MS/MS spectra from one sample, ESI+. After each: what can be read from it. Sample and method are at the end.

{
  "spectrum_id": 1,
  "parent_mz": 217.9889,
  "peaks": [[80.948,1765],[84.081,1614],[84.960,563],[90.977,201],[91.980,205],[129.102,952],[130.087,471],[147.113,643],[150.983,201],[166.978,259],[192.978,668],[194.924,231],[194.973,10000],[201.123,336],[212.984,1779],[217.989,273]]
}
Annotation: Reads as inorganic or metal-containing ion. This scan alone may not settle the call. Estimated probability 0.78. tR 0.6 min.

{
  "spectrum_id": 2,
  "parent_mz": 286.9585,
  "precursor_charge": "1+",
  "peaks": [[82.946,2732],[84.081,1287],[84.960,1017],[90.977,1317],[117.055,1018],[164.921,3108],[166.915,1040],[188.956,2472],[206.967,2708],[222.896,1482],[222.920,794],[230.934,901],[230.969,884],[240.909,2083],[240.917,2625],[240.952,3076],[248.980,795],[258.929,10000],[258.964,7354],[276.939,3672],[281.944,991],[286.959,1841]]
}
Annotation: Reads as inorganic or metal-containing ion. Estimated probability 0.80. tR 0.6 min.

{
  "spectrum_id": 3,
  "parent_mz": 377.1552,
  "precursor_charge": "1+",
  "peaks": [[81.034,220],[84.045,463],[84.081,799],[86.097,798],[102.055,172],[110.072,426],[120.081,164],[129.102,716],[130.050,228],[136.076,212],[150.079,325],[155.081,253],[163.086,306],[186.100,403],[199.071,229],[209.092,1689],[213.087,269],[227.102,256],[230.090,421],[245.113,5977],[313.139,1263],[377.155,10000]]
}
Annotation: Losses from the precursor: CH2O2 + H2O to 313.139, C5H8O4 to 245.113. Candidate ion formulas, none certain: C15H25N2O9+ (score 0.76, explains 96%). The first would be C15H24N2O9 as [M+H]+. Assuming C15H25N2O9+: main product ions: 313.139 C14H21N2O6+, 245.113 C10H17N2O5+, 227.102 C10H15N2O4+, 213.087 C9H13N2O4+, 209.092 C10H13N2O3+, 163.086 C9H11N2O+, 155.081 C7H11N2O2+, 129.102 C6H13N2O+, 86.097 C5H12N+, 84.081 C5H10N+, 84.045 C4H6NO+. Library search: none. tR 0.6 min.

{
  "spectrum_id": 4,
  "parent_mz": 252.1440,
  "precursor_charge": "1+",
  "peaks": [[84.045,228],[84.081,939,"C5H10N+ loss of C5H12O6"],[86.097,693,"C5H12N+ loss of C5H10O6"],[104.107,9873,"C5H14NO+ loss of C5H8O5"],[129.102,512],[132.102,1858,"C6H14NO2+ loss of C4H8O4"],[252.144,10000,"C10H22NO6+ (precursor)"]]
}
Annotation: Best ion formula, uncertain: C10H22NO6+. This scan alone may not settle the call. Estimated probability 0.78. tR 0.6 min.

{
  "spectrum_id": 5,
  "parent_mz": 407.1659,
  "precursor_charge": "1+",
  "peaks": [[84.045,1126,"C4H6NO+"],[84.081,1539,"C5H10N+"],[86.097,1047,"C5H12N+"],[101.071,233,"C4H9N2O+"],[102.055,293,"C4H8NO2+"],[110.072,575],[129.066,271,"C5H9N2O2+"],[129.102,1836,"C6H13N2O+"],[130.050,472,"C5H8NO3+"],[130.086,291,"C6H12NO2+"],[136.076,278,"C8H10NO+"],[147.113,315,"C6H15N2O2+"],[167.081,272,"C8H11N2O2+"],[180.102,465,"C10H14NO2+"],[186.100,313],[209.092,872,"C10H13N2O3+ loss of C6H14O7"],[213.087,316,"C9H13N2O4+ loss of C7H14O6"],[230.090,317],[245.113,4031,"C10H17N2O5+ loss of C6H10O5"],[261.108,3796,"C10H17N2O6+ loss of C6H10O4"],[275.124,482,"C11H19N2O6+ loss of C5H8O4"],[407.165,10000,"C16H27N2O10+ (precursor)"]]
}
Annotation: C16H27N2O10+; most likely C16H26N2O10 as [M+H]+. No structure assigned. Estimated probability 0.79. tR 0.6 min.

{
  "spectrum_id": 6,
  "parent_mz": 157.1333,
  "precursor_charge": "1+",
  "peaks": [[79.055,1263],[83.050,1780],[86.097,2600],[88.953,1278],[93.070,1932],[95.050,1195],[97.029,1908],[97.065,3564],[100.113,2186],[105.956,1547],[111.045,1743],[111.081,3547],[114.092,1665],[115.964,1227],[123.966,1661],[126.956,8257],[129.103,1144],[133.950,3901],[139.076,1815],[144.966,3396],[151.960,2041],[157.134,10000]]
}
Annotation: Best ion formula, uncertain: C8H17N2O+. tR 0.5 min.

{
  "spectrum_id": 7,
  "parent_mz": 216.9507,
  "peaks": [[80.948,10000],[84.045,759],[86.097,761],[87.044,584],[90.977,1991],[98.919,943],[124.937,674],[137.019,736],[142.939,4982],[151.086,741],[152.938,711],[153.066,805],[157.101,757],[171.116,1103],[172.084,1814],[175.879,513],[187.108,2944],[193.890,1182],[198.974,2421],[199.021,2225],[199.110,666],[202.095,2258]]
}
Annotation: Reads as inorganic or metal-containing ion. This scan alone may not settle the call. Estimated probability 0.78. tR 0.6 min.

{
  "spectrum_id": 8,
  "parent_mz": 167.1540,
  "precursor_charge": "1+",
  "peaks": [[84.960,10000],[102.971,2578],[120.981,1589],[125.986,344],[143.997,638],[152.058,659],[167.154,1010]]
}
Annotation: Best ion formula, uncertain: C10H19N2+. The call may need more than this one scan. Much of the strong signal is not assigned to this ion. tR 0.5 min.

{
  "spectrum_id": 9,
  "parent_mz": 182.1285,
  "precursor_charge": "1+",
  "peaks": [[83.061,369,"C4H7N2+ loss of C5H9NO"],[96.081,369,"C6H10N+ loss of C3H6N2O"],[97.077,778,"C5H9N2+ loss of C4H7NO"],[109.076,316,"C6H9N2+ loss of C3H7NO"],[111.092,993,"C6H11N2+ loss of C3H5NO"],[112.967,2115],[123.092,397,"C7H11N2+ loss of C2H5NO"],[124.087,315,"C6H10N3+ loss of C3H6O"],[125.107,300,"C7H13N2+ loss of C2H3NO"],[126.116,312],[130.978,673],[137.107,395,"C8H13N2+ loss of CH3NO"],[139.087,350,"C7H11N2O+ loss of C2H5N"],[140.962,509],[152.118,445,"C8H14N3+ loss of CH2O"],[155.118,1299,"C8H15N2O+ loss of HCN"],[155.154,421],[158.972,698],[164.070,343],[164.118,439,"C9H14N3+ loss of H2O"],[176.981,979],[182.129,10000,"C9H16N3O+ (precursor)"]]
}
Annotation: C9H16N3O+; most likely C9H15N3O as [M+H]+. No structure assigned. Estimated probability 0.77. tR 0.5 min.

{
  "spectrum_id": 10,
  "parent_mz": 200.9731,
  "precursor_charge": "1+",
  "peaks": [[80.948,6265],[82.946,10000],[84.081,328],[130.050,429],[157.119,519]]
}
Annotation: Reads as inorganic or metal-containing ion. Estimated probability 0.80. tR 0.6 min.

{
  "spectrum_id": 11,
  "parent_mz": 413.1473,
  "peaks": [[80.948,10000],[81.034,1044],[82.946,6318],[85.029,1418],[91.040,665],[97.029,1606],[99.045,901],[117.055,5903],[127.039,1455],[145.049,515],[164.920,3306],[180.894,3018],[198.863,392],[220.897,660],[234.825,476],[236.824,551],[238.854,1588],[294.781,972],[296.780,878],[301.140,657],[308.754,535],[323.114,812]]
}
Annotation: Small ions: 127.039 C6H7O3+, 117.055 C5H9O3+, 99.045 C5H7O2+, 97.029 C5H5O2+, 91.040 C3H7O3+, 85.029 C4H5O2+. No formula scored well. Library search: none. tR 0.6 min.

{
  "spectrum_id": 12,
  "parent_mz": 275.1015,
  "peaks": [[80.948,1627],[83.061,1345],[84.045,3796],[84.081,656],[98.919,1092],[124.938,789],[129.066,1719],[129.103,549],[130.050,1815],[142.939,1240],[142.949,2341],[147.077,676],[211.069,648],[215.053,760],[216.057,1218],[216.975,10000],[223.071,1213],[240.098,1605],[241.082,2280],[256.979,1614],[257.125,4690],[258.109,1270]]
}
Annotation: Small ions: 147.077 C5H11N2O3+, 130.050 C5H8NO3+, 129.103 C6H13N2O+, 129.066 C5H9N2O2+, 84.081 C5H10N+, 84.045 C4H6NO+, 83.061 C4H7N2+. No formula scored well. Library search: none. tR 0.6 min.

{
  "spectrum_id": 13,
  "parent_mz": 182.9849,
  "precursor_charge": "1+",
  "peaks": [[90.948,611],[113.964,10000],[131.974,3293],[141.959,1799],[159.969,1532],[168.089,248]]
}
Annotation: Reads as inorganic or metal-containing ion. Estimated probability 0.80. tR 0.5 min.

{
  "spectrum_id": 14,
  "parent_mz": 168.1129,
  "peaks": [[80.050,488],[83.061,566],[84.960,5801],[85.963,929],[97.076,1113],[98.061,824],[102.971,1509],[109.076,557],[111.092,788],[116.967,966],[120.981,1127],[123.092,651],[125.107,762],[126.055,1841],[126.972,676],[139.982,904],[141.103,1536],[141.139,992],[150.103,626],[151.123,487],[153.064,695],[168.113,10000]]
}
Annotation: Best ion formula, uncertain: C8H14N3O+. tR 0.5 min.

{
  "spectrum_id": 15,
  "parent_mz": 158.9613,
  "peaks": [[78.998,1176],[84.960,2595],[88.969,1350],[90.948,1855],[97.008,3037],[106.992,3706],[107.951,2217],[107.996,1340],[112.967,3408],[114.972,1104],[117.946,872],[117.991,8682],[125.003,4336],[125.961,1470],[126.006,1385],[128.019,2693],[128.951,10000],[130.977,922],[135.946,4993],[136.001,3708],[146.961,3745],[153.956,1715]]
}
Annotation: Reads as inorganic or metal-containing ion. Estimated probability 0.80. tR 0.5 min.

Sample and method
Source given for the study: environmental samples
MS platform: Q Exactive
Preparation in this study: Seawater organic matter extracted (PPL solid phase extraction); LC-MS/MS on Q Exactive, positive mode, DDA versus IODA acquisition.
Sample metadata: method: DDA acquisition, positive mode; material: seawater dissolved organic matter
Dataset: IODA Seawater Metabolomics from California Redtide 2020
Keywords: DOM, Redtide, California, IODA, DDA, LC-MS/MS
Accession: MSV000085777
